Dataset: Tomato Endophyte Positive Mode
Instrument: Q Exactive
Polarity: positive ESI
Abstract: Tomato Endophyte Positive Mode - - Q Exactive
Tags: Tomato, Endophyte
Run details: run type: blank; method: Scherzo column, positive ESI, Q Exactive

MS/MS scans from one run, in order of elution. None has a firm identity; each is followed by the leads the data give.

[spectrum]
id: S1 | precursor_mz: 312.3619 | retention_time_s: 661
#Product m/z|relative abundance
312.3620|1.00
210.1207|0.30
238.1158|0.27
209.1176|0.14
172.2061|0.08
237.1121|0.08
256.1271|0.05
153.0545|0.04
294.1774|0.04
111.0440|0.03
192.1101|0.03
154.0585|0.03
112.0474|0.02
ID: By mass alone: 172.2061 C11H26N+, 111.0440 C6H7O2+.

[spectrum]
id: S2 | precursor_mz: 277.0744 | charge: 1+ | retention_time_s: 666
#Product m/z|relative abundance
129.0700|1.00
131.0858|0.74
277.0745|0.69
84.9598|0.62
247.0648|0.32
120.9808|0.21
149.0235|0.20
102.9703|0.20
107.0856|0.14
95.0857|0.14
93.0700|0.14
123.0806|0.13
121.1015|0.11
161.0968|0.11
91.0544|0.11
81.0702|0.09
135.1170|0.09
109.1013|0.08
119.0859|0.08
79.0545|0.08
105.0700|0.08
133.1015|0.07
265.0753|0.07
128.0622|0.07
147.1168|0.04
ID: Losses from the precursor: CH2O to 247.0648. By mass alone: 131.0858 C10H11+, 129.0700 C10H9+, 107.0856 C8H11+, 95.0857 C7H11+, 93.0700 C7H9+.

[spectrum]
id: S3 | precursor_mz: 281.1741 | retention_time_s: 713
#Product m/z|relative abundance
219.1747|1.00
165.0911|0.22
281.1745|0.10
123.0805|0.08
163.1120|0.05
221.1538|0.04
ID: Fragment formulas: 221.1538 C14H21O2+, 219.1747 C15H23O+, 165.0911 C10H13O2+, 163.1120 C11H15O+, 123.0805 C8H11O+. Ion formula probably C16H25O4+.

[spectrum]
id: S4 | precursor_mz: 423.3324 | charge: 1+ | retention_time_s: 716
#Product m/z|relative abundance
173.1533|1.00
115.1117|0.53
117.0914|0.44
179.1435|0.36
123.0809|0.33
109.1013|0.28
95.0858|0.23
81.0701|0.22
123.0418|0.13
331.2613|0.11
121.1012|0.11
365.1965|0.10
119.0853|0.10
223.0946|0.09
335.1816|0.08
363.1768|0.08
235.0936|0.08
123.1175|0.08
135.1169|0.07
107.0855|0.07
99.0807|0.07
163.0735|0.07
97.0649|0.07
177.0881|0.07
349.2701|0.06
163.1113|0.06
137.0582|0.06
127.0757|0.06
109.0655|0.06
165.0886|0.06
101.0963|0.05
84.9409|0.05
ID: Assigned ions: 173.1533 C10H21O2+, 115.1117 C7H15O+. Ion formula probably C22H47O7+.
Structure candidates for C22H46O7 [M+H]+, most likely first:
- CC(C)COC(C)COC(C)COC(C)COC(C)COC(C)COC(C)CO 0.21
- CCCCOCC(C)OCC(C)OCC(C)OCC(C)OCC(C)OCC(C)O 0.18
- CCCCOC(C)COC(C)COC(C)COC(C)COC(C)COC(C)CO 0.08
- other 0.53

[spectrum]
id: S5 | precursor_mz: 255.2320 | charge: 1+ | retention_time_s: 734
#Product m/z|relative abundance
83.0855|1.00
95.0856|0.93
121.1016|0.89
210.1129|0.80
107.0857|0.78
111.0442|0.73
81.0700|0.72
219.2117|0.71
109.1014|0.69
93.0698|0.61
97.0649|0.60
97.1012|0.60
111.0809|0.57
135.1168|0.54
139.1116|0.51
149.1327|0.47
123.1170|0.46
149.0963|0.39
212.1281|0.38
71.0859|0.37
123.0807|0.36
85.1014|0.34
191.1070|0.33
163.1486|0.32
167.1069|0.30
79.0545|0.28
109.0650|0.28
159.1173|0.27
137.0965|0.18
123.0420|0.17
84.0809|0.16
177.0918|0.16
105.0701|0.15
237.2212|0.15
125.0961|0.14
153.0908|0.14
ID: Losses from the precursor: H2O to 237.2212, 2 H2O to 219.2117. By mass alone: 109.1014 C8H13+, 97.0649 C6H9O+, 95.0856 C7H11+, 83.0855 C6H11+, 81.0700 C6H9+.

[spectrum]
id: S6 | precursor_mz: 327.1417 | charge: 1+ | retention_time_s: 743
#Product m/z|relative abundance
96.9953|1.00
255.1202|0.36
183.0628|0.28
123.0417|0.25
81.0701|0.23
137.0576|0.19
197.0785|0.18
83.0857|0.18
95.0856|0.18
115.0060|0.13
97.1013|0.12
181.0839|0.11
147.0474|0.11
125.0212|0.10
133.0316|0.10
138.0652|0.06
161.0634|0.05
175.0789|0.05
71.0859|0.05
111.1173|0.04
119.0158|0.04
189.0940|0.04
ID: Losses from the precursor: C6H10O4 to 181.0839. Ion formula probably C14H24NaO7+. This spectrum alone may not be enough to confirm it.

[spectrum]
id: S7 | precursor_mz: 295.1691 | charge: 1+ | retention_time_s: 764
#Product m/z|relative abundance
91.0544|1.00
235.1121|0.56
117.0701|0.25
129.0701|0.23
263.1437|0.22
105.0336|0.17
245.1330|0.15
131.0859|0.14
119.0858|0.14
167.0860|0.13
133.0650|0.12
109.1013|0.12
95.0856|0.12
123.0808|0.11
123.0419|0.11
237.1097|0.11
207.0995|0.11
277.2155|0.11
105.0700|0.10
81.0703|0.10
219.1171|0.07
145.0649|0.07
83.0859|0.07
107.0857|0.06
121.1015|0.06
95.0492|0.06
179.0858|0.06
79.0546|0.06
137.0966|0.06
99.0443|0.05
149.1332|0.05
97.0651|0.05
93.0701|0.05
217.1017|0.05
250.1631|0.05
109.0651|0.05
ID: Losses from the precursor: CH4O to 263.1437. Assigned ions: 235.1121 C17H15O+, 117.0701 C9H9+, 91.0544 C7H7+. Ion formula probably C20H23O2+.

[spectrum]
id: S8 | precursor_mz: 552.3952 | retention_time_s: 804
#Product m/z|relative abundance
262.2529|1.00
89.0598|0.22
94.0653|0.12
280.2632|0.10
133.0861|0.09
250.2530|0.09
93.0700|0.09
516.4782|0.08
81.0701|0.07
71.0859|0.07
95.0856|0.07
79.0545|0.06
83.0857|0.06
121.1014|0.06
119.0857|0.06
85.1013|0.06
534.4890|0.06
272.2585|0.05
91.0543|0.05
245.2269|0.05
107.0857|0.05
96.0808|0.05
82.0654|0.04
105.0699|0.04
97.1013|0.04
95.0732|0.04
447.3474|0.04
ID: By mass alone: 133.0861 C6H13O3+, 94.0653 C6H8N+, 93.0700 C7H9+, 89.0598 C4H9O2+, 81.0701 C6H9+. Commonly read as 89.0598 (polyethylene glycol unit), though other structures fit.

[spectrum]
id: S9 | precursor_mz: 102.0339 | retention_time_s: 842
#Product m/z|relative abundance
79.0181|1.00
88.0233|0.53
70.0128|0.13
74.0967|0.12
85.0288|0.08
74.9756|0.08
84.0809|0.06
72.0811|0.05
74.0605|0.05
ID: No confident match or formula.

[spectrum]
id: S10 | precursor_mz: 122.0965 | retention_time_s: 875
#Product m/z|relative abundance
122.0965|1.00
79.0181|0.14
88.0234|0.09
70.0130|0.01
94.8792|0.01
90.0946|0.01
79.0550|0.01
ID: Ion formula probably C8H12N+. This spectrum alone may not be enough to confirm it.

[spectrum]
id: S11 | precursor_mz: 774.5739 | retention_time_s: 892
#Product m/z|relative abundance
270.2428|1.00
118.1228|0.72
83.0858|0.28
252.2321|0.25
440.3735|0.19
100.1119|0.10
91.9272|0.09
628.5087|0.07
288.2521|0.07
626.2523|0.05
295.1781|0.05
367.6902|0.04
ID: Main product ions: 440.3735 C26H50NO4+, 270.2428 C16H32NO2+, 252.2321 C16H30NO+, 118.1228 C6H16NO+, 100.1119 C6H14N+, 83.0858 C6H11+. [M+H]+ of C42H79NO11; a weak lead is Rhizoleucinoside, CCCCCCCC(CC(=O)NC(CO)CC(C)C)OC(=O)CC(CCCCCCC)OC(=O)CC(CCCCCCC)OC1OC(C)C(O)C(O)C1O or something close to it. Class: Fatty Acyls.
Structure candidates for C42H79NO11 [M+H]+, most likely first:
- Rhizoleucinoside, CCCCCCCC(CC(=O)NC(CO)CC(C)C)OC(=O)CC(CCCCCCC)OC(=O)CC(CCCCCCC)OC1OC(C)C(O)C(O)C1O 0.52
- other 0.48

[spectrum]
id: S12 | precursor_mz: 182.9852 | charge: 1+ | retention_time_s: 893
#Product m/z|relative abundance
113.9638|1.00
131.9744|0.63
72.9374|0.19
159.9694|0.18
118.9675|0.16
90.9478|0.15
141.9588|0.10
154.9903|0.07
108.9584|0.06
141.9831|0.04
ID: Reads as inorganic or metal-containing ion.

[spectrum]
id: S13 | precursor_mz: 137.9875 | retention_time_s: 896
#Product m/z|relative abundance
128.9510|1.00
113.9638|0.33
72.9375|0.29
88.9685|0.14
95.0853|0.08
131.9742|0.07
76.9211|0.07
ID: Reads as inorganic or metal-containing ion.

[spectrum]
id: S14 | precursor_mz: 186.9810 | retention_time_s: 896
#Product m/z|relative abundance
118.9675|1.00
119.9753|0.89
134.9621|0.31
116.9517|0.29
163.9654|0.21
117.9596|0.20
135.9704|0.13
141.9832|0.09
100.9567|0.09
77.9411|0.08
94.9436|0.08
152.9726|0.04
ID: Reads as inorganic or metal-containing ion.

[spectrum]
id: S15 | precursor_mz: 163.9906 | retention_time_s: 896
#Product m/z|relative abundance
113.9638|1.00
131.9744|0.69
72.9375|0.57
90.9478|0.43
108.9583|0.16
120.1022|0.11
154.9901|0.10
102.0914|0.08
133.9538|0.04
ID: Reads as inorganic or metal-containing ion.

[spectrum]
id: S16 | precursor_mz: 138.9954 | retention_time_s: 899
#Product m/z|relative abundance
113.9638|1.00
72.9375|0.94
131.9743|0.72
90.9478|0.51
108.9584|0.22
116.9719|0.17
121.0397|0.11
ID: Reads as inorganic or metal-containing ion.
